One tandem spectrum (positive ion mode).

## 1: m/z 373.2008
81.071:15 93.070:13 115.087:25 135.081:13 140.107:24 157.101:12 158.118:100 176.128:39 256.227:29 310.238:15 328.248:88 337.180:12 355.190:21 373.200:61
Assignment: Composition C22H29O5+; not identified further. A better scan would help confirm this. Much of the strong signal is not assigned to this ion. Retention time: 8.9 min.

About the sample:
Acquired on: Q Exactive
Preparation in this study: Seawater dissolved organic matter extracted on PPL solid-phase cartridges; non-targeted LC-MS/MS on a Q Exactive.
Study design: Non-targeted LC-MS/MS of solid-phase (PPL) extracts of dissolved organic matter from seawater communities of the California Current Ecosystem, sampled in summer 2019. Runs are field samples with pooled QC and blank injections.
Run type: pooled QC
Title: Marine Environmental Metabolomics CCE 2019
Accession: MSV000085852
